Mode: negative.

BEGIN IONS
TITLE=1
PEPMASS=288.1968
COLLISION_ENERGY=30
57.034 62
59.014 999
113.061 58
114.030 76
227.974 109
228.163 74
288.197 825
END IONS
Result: Candidate ion formulas, none certain: C18H26NO2- (63% of fragment height). If right, neutral C18H27NO2, [M-H]-. Under C18H26NO2-: fragments: 113.061 C6H9O2-, 59.014 C2H3O2-, 57.034 C3H5O-. The spectrum may be mixed. RT = 0.8 min

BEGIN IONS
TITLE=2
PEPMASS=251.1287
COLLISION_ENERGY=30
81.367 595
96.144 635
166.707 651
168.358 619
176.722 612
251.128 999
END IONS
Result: Tentative composition C14H19O4-. A better scan would help confirm this. Some main peaks are unassigned, so the spectrum may be mixed. RT = 0.8 min

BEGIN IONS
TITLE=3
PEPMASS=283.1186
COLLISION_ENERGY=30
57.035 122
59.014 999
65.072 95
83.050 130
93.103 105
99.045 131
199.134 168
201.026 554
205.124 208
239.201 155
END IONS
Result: Tentative composition C14H19O6-. A better scan would help confirm this. (p = 0.81) The spectrum may be mixed. RT = 0.9 min.
Peak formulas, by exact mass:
m/z 57.035 C3H5O-
m/z 59.014 C2H3O2-
m/z 83.050 C5H7O-
m/z 99.045 C5H7O2-
m/z 199.134 C11H19O3-
m/z 205.124 C13H17O2-

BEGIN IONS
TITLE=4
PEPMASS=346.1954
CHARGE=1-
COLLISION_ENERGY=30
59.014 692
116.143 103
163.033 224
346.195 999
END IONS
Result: The ion is C17H29O7-. What was isolated is the M+1 isotope of that ion. (p = 0.93). RT = 0.8 min

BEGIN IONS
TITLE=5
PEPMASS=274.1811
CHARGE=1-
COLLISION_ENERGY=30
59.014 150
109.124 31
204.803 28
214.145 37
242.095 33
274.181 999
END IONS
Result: Tentative composition C17H24NO2-. (p = 0.52). RT = 0.8 min.
Peak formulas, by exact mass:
m/z 59.014 C2H3O2-
m/z 274.181 C17H24NO2- precursor

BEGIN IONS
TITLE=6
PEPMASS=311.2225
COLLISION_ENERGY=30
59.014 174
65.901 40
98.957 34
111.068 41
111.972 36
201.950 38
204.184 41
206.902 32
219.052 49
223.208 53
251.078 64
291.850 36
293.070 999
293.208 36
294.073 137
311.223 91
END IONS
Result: Tentative composition C18H31O4-. Another ion of the same compound would help confirm this. Some main peaks are unassigned, so the spectrum may be mixed. The spectrum may be mixed. RT = 0.9 min

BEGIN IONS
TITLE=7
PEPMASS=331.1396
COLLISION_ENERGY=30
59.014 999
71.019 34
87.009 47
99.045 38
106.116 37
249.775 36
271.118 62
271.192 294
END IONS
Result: Tentative composition C15H23O8-. (p = 0.71) The spectrum may be mixed. RT = 0.8 min.
Peak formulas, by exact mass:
m/z 59.014 C2H3O2-
m/z 87.009 C3H3O3-

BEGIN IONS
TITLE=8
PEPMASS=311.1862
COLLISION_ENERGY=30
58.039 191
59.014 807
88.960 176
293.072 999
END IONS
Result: The ion is C17H27O5-. Another ion of the same compound would help confirm this. The spectrum may be mixed. RT = 0.8 min

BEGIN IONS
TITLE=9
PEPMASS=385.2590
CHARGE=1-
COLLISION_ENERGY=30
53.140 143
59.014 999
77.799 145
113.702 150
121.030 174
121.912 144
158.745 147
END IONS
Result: The ion is C21H37O6-. (p = 0.96) The spectrum may be mixed. RT = 0.9 min.
Peak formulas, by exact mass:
m/z 59.014 C2H3O2-
m/z 121.030 C7H5O2-

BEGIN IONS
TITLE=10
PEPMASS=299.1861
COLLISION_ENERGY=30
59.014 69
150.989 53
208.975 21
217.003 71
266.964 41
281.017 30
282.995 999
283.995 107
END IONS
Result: Tentative composition C16H27O5-. Another ion of the same compound would help confirm this. The spectrum may be mixed. RT = 0.9 min

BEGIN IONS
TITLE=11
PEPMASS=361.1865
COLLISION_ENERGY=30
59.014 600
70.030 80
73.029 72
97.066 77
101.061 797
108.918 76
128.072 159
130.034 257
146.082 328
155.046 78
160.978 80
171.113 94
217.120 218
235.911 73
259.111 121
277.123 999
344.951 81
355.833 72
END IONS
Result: Reads as magnesium adduct ion (MgC16H32NO4Cl-). (p = 0.51) The spectrum may be mixed. RT = 0.9 min

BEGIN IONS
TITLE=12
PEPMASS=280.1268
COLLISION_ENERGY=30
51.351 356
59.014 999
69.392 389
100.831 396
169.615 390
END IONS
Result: The ion is C15H19O5-. What was isolated is the M+1 isotope of that ion. The spectrum may be mixed. RT = 0.9 min

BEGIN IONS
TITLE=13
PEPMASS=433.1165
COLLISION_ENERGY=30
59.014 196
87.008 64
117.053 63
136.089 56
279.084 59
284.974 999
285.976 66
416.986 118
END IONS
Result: Unknown. The spectrum may be mixed. RT = 0.9 min

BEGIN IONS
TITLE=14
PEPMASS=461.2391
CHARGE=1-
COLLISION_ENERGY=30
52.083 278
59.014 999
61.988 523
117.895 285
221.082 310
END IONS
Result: Tentative composition C22H37O10-. A better scan would help confirm this. (p = 0.88) The spectrum may be mixed. RT = 0.8 min.
Peak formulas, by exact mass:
m/z 59.014 C2H3O2-
m/z 221.082 C12H13O4-

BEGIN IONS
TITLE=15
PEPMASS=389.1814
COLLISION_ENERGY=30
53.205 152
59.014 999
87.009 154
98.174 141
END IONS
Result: Tentative composition C18H29O9-. (p = 0.67) The spectrum may be mixed. RT = 0.9 min.
Peak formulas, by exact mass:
m/z 59.014 C2H3O2-
m/z 87.009 C3H3O3-

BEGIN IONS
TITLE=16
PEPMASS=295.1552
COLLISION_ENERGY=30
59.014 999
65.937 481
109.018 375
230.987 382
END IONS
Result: The ion is C16H23O5-. A better scan would help confirm this. The spectrum may be mixed. RT = 0.8 min

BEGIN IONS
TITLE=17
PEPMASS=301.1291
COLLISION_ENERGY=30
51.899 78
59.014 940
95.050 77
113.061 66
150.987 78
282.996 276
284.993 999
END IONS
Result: Tentative composition C14H21O7-. A better scan would help confirm this. The spectrum may be mixed. RT = 0.8 min

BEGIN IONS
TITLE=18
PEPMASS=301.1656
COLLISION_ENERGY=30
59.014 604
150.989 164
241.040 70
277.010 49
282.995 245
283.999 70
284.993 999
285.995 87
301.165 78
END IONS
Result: Tentative composition C15H25O6-. The spectrum may be mixed. RT = 0.9 min

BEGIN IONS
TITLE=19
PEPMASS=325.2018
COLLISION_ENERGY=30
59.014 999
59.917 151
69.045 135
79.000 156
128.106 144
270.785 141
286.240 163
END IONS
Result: Tentative composition C18H29O5-. (p = 0.59) The spectrum may be mixed. RT = 0.8 min.
Peak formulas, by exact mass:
m/z 59.014 C2H3O2-

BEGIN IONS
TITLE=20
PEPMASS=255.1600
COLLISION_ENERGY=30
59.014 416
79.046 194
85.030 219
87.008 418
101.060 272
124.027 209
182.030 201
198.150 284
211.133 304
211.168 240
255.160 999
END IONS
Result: Tentative composition C14H23O4-. The spectrum may be mixed. RT = 0.8 min

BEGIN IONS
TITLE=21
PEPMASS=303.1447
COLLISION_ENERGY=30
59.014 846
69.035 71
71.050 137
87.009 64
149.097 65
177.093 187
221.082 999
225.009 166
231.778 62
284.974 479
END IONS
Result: The ion is C14H23O7-. A better scan would help confirm this. (p = 0.96) The spectrum may be mixed. RT = 0.8 min.
Peak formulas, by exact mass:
m/z 59.014 C2H3O2-
m/z 69.035 C4H5O-
m/z 71.050 C4H7O-
m/z 87.009 C3H3O3-
m/z 149.097 C10H13O-
m/z 177.093 C11H13O2-
m/z 221.082 C12H13O4-

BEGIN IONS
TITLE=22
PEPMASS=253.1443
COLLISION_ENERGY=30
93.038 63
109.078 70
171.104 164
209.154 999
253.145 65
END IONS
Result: Likely formula C14H22O4 ([M-H]-, ion C14H21O4-). (p = 0.80). RT = 0.8 min.
Peak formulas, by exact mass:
m/z 209.154 C13H21O2-
m/z 253.145 C14H21O4- precursor
Chance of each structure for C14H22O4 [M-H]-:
26% C=C1C(=O)OC(CCCCCCCC)C1C(=O)O
5% 4-methyl-2-octyl-5-oxo-2H-furan-3-carboxylic acid, CCCCCCCCC1OC(=O)C(C)=C1C(=O)O
69% none of these

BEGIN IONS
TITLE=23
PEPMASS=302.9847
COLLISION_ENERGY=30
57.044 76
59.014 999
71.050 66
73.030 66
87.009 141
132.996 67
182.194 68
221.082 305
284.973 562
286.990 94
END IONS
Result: Not annotated. The spectrum may be mixed. RT = 0.9 min

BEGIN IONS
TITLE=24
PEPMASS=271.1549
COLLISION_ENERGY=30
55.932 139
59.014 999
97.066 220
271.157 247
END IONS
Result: Likely formula C14H24O5 ([M-H]-, ion C14H23O5-). (p = 0.71) The spectrum may be mixed. RT = 0.8 min.
Peak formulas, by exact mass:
m/z 59.014 C2H3O2-
m/z 97.066 C6H9O-
m/z 271.157 C14H23O5- precursor

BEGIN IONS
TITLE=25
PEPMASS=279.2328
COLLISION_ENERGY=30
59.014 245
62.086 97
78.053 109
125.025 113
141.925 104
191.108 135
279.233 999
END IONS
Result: The ion is C18H31O2-. A better scan would help confirm this. The spectrum may be mixed. RT = 0.9 min

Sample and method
MS platform: Thermo Orbitrap ID-X Tribrid
Study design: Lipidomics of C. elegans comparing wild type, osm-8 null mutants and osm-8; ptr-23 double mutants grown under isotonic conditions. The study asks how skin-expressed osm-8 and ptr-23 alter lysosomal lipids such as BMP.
Run type: pooled QC
Method: negative mode lipidomics, C18
Sample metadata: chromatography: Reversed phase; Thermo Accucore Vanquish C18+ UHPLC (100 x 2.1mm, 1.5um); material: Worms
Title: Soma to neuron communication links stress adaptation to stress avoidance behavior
